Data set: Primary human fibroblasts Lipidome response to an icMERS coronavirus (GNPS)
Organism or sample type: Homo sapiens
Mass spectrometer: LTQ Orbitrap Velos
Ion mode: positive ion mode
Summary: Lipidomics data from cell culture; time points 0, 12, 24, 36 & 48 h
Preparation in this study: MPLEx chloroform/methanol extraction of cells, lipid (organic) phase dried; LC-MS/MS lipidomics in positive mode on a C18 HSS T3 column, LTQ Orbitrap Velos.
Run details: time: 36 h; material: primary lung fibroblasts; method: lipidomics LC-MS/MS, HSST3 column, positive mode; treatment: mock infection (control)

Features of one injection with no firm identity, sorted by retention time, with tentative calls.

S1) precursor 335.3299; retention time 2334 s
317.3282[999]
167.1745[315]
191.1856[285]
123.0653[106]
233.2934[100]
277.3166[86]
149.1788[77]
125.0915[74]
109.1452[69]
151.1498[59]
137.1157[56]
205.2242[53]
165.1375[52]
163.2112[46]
Ion formula C23H43O+; adduct and structure open. A better scan would help confirm this. Some main peaks are unassigned, so the spectrum may be mixed.

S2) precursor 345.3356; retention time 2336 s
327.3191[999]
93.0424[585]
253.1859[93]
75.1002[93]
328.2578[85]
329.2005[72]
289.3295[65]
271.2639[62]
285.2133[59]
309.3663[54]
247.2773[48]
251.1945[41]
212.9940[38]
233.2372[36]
Tentative composition C21H45O3+. Some main peaks are unassigned, so the spectrum may be mixed.

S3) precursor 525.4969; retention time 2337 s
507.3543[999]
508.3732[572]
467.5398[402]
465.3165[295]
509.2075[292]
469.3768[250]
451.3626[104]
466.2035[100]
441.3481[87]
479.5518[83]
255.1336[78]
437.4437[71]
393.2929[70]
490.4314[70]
Tentative composition C32H65N2O3+. A better scan would help confirm this.

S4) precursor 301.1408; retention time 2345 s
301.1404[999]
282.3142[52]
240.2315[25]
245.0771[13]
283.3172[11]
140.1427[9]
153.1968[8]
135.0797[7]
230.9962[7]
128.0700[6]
Ion formula C16H22NaO4+; adduct and structure open. This ion alone may not settle the call.

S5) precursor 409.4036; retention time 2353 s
391.3924[999] = C27H51O+ loss of H2O
373.3739[174]
151.0909[105]
193.1434[96]
123.1532[81]
165.1885[80]
125.0962[65] = C8H13O+
207.1827[57]
109.1352[55]
137.1597[53]
249.2627[53]
392.3212[53]
349.3442[51] = C24H45O+ loss of C3H8O
191.1476[51]
Tentative composition C27H53O2+. Confidence 0.66.

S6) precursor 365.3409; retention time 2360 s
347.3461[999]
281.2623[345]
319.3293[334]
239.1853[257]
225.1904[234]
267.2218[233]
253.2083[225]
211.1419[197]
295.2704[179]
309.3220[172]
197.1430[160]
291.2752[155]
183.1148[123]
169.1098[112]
Ion formula C24H45O2+; adduct and structure open. A better scan would help confirm this. Some main peaks are unassigned, so the spectrum may be mixed.

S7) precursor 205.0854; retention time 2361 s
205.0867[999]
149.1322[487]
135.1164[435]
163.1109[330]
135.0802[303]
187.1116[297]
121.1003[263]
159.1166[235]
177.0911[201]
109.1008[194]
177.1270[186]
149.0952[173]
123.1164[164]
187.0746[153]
Ion formula C12H13O3+; adduct and structure open.

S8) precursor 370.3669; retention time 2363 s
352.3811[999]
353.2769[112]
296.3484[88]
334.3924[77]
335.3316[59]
Tentative composition C23H48NO2+. A better scan would help confirm this. Some main peaks are unassigned, so the spectrum may be mixed.

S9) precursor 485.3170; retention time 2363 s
429.2537[999] = C26H38O3P+ loss of C4H8
485.3162[150] = C30H46O3P+ precursor
373.1917[122] = C22H30O3P+ loss of C8H16
Tentative composition C30H46O3P+. Class: Benzene and substituted derivatives. Confidence 0.60.

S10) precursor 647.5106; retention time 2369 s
184.0656[999]
629.6589[219]
591.5497[46]
587.4863[42] = C33H68N2O4P+ loss of C2H4O2
630.5693[39]
Probably SM 30:1;O2, C35H71N2O6P, as [M+H]+. Confidence 0.77.

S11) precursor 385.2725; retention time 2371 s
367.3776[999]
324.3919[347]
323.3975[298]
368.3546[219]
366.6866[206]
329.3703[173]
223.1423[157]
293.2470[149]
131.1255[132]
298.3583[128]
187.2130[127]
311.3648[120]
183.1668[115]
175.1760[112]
Ion formula C25H37O3+; adduct and structure open. A better scan would help confirm this. Some main peaks are unassigned, so the spectrum may be mixed.

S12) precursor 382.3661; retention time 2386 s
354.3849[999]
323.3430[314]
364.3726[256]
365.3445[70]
Tentative composition C24H48NO2+. A better scan would help confirm this. Some main peaks are unassigned, so the spectrum may be mixed.

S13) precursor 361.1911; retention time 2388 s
305.1296[999] = C17H22O3P+ loss of C4H8
249.0669[589] = C13H14O3P+ loss of C8H16
361.1919[550] = C21H30O3P+ precursor
Likely formula C21H29O3P ([M+H]+, ion C21H30O3P+). Class: Benzene and substituted derivatives. Confidence 0.70.
Structure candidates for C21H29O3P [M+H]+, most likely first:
  CC(C)(C)c1ccc(OP(C)(=O)Oc2ccc(C(C)(C)C)cc2)cc1 20%
  CC(C)(C)c1ccccc1OP(C)(=O)Oc1ccccc1C(C)(C)C (in silico) 4%
  none of these 76%

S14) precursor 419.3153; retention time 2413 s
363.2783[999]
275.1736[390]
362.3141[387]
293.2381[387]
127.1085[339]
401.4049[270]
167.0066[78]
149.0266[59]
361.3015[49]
Tentative composition C26H43O4+. A better scan would help confirm this. Some main peaks are unassigned, so the spectrum may be mixed.

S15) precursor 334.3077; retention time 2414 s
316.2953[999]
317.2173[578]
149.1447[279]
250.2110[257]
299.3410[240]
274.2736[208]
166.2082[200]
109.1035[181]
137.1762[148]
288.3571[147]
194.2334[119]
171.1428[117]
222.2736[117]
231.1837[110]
Formula: undetermined. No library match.

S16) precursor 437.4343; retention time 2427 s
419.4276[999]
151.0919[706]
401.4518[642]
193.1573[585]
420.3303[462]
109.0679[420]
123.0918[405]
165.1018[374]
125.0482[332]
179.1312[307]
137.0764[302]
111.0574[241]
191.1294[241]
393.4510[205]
Tentative composition C29H57O2+. Some main peaks are unassigned, so the spectrum may be mixed.

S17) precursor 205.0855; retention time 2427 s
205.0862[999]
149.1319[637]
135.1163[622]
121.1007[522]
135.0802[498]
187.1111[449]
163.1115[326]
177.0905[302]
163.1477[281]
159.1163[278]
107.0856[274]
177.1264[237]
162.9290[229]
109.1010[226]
Ion formula C12H13O3+; adduct and structure open.

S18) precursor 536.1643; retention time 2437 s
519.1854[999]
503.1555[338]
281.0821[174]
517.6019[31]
Likely siloxane background ion. A better scan would help confirm this. Confidence 0.93.

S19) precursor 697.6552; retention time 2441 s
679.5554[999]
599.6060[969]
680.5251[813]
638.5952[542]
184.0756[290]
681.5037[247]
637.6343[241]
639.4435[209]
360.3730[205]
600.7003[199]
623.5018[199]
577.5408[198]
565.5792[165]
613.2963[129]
Tentative composition C44H86N2NaO2+. This ion alone may not settle the call.

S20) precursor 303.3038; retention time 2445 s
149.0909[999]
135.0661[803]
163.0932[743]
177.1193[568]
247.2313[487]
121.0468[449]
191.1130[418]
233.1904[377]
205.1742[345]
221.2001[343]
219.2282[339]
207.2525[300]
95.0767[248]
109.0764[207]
Ion formula C22H39+; adduct and structure open. A better scan would help confirm this. Some main peaks are unassigned, so the spectrum may be mixed.

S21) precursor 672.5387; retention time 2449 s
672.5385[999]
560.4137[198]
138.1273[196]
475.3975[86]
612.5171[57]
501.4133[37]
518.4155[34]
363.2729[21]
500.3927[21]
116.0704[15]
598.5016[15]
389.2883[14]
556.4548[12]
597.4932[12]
Losses from the precursor: C2H4O2 to 612.5171. Candidate ion formulas, none certain: C38H74NO8+ (97% of fragment height). Top candidate: [M+H]+ of C38H73NO8. Assuming C38H74NO8+: peaks explained: 612.5171 C36H70NO6+, 598.5016 C35H68NO6+, 560.4137 C30H58NO8+, 556.4548 C32H62NO6+, 501.4133 C29H57O6+, 500.3927 C28H54NO6+, 475.3975 C27H55O6+, 389.2883 C21H41O6+, 363.2729 C19H39O6+, 138.1273 C9H16N+, 116.0704 C5H10NO2+. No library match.

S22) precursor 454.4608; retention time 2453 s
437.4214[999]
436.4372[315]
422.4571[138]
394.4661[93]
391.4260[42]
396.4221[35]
Tentative composition C29H60NO2+.

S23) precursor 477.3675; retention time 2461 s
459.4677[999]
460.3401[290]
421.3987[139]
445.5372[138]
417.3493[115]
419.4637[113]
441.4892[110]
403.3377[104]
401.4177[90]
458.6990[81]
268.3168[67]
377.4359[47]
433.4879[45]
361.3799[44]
Tentative composition C28H49N2O4+.

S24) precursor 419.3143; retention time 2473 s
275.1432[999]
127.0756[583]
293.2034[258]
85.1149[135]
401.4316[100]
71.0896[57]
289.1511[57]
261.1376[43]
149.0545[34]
Ion formula C26H43O4+; adduct and structure open. A better scan would help confirm this. Some main peaks are unassigned, so the spectrum may be mixed.

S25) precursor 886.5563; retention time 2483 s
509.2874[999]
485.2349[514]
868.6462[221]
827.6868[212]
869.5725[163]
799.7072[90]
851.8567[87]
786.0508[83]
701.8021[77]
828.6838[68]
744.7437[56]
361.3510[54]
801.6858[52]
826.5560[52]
Tentative composition C50H81NO10P+. This ion alone may not settle the call.

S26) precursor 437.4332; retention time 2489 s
109.1010[999] = C8H13+
111.1166[807] = C8H15+
123.1166[741] = C9H15+
97.1011[735] = C7H13+
151.1477[602] = C11H19+
137.1321[503] = C10H17+
95.0854[467] = C7H11+
125.1321[309] = C9H17+
165.1633[219] = C12H21+
149.1320[180] = C11H17+
191.1788[176] = C14H23+
127.1114[171] = C8H15O+
297.2974[152]
193.1944[121] = C14H25+
Likely formula C29H56O2 ([M+H]+, ion C29H57O2+). Confidence 0.86.

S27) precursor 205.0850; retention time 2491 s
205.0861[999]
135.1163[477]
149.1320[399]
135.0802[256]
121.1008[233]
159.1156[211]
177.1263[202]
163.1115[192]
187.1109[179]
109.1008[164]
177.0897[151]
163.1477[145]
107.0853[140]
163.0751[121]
Ion formula C12H13O3+; adduct and structure open.

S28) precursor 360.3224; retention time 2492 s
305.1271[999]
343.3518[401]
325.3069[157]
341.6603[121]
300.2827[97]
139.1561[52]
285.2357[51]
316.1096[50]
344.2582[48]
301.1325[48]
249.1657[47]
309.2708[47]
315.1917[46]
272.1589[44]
Tentative composition C22H43NNaO+. This ion alone may not settle the call.

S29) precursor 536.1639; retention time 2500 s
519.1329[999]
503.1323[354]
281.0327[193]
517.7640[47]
Likely siloxane background ion. A better scan would help confirm this. Confidence 0.93.
